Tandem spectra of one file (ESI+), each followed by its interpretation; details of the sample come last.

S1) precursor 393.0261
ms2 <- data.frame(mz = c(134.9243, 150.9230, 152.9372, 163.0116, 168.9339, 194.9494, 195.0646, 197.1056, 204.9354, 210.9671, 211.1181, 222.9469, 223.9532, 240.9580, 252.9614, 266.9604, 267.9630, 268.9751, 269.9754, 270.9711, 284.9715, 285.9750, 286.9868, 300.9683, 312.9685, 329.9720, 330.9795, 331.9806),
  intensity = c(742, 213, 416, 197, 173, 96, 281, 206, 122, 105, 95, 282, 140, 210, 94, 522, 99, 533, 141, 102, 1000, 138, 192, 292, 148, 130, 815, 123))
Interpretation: Likely inorganic or metal-containing ion. tR 2.1 min.

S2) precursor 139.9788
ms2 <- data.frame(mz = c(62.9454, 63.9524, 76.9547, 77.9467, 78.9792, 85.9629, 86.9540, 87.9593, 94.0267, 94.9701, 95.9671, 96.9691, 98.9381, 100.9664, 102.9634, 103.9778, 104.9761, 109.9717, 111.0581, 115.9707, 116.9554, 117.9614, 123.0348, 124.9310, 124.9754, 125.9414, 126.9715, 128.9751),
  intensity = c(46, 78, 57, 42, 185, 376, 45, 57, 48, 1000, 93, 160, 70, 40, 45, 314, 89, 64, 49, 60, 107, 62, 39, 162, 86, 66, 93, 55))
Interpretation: Likely inorganic or metal-containing ion. tR 2.3 min.

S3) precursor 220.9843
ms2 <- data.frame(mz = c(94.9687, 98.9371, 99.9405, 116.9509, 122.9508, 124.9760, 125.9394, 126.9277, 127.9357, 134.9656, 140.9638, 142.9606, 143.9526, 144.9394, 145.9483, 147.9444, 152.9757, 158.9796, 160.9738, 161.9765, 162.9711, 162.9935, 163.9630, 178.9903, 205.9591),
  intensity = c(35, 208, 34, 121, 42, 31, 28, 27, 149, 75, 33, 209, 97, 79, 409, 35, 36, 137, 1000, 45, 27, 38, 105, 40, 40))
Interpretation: Likely inorganic or metal-containing ion. tR 2.4 min.

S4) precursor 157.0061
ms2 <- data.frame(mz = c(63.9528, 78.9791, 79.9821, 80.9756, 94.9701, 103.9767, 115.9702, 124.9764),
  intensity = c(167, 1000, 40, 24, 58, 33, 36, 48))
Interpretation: Likely inorganic or metal-containing ion. tR 2.7 min.

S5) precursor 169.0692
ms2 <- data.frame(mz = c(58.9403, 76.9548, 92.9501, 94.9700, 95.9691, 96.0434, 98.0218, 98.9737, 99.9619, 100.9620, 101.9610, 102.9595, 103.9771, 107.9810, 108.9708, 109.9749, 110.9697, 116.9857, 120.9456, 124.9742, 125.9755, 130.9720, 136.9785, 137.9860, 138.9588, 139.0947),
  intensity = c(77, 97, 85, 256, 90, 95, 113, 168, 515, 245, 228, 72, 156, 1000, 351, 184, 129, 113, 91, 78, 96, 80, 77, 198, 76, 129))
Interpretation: Likely inorganic or metal-containing ion. tR 2.7 min.

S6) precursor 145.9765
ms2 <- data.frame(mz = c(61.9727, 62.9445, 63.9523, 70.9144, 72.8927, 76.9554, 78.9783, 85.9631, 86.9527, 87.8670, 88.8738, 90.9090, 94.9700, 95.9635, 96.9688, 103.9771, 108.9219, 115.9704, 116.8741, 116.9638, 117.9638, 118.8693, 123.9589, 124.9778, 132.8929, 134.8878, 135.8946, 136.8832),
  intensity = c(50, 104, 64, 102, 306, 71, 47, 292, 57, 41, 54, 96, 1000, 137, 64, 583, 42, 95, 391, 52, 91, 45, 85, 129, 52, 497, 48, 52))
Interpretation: Likely inorganic or metal-containing ion. tR 2.7 min.

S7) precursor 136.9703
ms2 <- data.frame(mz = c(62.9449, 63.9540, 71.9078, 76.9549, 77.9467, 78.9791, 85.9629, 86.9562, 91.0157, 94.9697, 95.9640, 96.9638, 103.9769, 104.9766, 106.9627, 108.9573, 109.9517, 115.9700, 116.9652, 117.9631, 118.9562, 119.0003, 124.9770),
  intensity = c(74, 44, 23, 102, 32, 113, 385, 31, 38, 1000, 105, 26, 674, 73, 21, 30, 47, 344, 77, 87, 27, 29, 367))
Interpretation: Likely inorganic or metal-containing ion. tR 2.8 min.

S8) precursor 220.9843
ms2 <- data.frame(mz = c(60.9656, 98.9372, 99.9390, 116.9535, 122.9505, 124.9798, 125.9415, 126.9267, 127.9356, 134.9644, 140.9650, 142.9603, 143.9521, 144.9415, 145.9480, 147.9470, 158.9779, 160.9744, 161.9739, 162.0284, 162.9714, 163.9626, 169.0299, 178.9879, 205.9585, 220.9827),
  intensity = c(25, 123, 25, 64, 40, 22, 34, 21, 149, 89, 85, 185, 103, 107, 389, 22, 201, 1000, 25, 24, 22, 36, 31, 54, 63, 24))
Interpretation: Likely inorganic or metal-containing ion. tR 3.1 min.

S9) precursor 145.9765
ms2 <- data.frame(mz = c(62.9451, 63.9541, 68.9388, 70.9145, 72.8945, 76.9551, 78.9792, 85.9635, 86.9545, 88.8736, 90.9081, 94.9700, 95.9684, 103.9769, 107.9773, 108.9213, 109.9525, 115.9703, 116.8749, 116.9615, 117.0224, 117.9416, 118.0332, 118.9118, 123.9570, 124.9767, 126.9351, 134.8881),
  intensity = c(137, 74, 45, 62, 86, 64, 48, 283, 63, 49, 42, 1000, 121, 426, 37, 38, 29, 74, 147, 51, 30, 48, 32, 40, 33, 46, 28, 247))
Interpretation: Likely inorganic or metal-containing ion. tR 3.4 min.

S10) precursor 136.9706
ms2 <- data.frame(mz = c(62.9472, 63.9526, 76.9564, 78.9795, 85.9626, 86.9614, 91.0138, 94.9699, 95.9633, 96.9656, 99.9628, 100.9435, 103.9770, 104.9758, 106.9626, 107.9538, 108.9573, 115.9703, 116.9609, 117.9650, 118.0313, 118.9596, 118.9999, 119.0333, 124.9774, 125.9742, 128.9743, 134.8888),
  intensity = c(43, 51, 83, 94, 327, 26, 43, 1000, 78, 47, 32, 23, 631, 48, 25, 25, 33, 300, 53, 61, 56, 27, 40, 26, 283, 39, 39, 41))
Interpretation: Likely inorganic or metal-containing ion. tR 3.4 min.

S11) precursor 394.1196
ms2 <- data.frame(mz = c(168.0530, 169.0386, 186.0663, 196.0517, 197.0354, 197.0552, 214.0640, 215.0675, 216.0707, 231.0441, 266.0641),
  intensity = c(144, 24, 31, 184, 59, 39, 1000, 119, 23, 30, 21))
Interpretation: Formula: undetermined. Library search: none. tR 3.5 min.

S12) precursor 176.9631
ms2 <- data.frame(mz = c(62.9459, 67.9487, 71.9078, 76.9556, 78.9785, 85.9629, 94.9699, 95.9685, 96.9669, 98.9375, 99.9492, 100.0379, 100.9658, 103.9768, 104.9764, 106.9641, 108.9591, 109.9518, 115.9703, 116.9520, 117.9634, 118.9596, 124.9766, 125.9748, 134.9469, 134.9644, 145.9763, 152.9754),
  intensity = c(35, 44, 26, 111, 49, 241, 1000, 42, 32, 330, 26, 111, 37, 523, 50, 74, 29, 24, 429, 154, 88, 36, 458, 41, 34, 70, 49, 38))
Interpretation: Likely inorganic or metal-containing ion. tR 3.6 min.

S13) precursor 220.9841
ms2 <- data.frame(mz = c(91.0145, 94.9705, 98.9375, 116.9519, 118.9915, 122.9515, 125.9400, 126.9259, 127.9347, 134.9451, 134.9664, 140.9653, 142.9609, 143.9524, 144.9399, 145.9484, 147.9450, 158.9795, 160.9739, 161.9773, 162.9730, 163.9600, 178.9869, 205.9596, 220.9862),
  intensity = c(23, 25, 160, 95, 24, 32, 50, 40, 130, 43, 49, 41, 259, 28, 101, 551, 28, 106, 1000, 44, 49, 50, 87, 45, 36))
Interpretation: Likely inorganic or metal-containing ion. tR 3.8 min.

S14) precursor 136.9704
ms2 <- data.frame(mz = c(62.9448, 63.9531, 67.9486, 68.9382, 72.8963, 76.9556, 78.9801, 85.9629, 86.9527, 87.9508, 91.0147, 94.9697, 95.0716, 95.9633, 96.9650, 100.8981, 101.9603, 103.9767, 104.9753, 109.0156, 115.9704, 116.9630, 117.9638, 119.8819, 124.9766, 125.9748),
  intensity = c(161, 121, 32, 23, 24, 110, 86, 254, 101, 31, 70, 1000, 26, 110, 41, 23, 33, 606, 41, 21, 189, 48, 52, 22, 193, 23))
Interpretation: Likely inorganic or metal-containing ion. tR 3.9 min.

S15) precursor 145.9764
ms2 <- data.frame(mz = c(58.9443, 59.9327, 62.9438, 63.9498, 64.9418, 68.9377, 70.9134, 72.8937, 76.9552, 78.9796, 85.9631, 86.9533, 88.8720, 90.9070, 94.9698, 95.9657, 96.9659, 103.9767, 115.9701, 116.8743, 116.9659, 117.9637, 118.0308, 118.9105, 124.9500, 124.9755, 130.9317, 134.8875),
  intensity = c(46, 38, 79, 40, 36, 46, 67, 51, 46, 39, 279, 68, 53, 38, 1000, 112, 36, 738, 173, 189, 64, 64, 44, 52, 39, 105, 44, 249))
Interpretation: Likely inorganic or metal-containing ion. tR 3.9 min.

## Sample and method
Organism listed for the study: Paenibacillus
Instrument: impact HD
Study: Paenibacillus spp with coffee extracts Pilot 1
Keywords: Paenibacillus, Coffee
